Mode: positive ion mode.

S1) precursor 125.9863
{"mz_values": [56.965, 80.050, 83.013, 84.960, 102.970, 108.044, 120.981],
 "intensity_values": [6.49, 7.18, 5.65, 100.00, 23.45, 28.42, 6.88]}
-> Reads as calcium adduct ion (CaC3H4NO2+). It comes off at 8.6 min.

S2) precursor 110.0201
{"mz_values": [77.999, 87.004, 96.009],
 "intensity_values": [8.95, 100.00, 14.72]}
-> Reads as magnesium adduct ion (MgC2H4N3O+). It comes off at 8.6 min.

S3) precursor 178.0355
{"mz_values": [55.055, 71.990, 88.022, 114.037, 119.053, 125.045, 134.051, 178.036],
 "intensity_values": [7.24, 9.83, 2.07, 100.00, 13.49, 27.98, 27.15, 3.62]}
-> Likely sulforaphane, C[S+]([O-])CCCCN=C=S (C6H11NOS2, [M+H]+). Likely class: Sulfoxides. It comes off at 8.6 min.
Peak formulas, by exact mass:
- 55.055 C4H7+
- 71.990 C2H2NS+
- 114.037 C5H8NS+ (*CCCCN=C=S)
- 119.053 C5H11OS+ (*CCCC[S+](C)[O-])
- 178.036 C6H12NOS2+ precursor
Ranked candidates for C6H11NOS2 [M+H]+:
- sulforaphane, C[S+]([O-])CCCCN=C=S 0.77
- other 0.23

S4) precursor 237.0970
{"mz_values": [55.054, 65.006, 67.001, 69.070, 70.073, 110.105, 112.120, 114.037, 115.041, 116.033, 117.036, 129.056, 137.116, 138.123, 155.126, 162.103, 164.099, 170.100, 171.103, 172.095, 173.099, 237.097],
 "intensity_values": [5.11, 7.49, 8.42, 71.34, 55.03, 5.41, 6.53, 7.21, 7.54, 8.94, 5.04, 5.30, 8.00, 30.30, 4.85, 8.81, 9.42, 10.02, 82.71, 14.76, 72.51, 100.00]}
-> By mass alone: 162.103 C9H12N3+, 69.070 C5H9+, 55.054 C4H7+. Formula: undetermined. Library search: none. It comes off at 8.6 min.

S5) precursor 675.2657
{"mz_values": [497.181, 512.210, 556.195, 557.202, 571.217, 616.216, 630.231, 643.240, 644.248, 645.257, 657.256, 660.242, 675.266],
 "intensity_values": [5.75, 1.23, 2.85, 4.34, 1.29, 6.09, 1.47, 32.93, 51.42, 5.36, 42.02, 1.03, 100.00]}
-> Mass differences fit H2O to 657.256, CH2O to 645.257, CH4O to 643.240. Formula candidates: C35H39N4O10+ 0.36; C29H48NaO14S+ 0.28. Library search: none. It comes off at 8.7 min.

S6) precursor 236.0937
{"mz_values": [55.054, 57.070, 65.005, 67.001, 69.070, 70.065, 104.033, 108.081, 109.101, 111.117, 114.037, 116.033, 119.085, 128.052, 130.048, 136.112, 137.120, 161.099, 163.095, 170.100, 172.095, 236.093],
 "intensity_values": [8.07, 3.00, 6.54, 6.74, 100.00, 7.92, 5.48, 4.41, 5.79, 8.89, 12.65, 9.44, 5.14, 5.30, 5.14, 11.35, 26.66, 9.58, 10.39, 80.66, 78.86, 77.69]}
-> By mass alone: 119.085 C9H11+, 111.117 C8H15+, 70.065 C4H8N+, 69.070 C5H9+, 55.054 C4H7+. Formula: undetermined. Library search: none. It comes off at 8.7 min.

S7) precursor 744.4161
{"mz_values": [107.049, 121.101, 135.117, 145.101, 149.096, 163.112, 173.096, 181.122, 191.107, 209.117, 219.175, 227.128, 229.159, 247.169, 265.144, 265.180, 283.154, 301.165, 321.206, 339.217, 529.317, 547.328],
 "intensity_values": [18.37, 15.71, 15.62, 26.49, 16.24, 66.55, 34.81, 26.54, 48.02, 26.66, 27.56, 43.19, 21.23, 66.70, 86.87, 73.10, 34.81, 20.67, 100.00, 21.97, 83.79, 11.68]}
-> Likely formula C37H58O14 ([M+NH4]+, ion C37H62NO14+). It comes off at 8.5 min.
Peak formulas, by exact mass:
- 107.049 C7H7O+
- 121.101 C9H13+
- 135.117 C10H15+
- 145.101 C11H13+
- 149.096 C10H13O+
- 163.112 C11H15O+
- 173.096 C12H13O+
- 181.122 C11H17O2+
- 191.107 C12H15O2+
- 209.117 C12H17O3+
- 219.175 C15H23O+
- 227.128 C12H19O4+
- 229.159 C16H21O+
- 247.169 C16H23O2+
- 265.144 C15H21O4+
- 265.180 C16H25O3+
- 283.154 C15H23O5+
- 301.165 C15H25O6+
- 321.206 C19H29O4+
- 339.217 C19H31O5+
- 547.328 C31H47O8+

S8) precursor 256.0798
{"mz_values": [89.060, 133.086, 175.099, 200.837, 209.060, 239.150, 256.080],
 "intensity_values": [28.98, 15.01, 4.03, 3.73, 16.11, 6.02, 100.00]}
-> The ion is C10H19NNaOS2+. Another ion of the same compound would help confirm this. It comes off at 8.7 min.

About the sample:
Source: Arabidopsis thaliana
Mass spectrometer: Q Exactive
Genotype: tt4-2 mutant expressing kava SPS1
Study: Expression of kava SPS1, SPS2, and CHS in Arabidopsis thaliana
Keywords: kava, Piper methysticum
Accession: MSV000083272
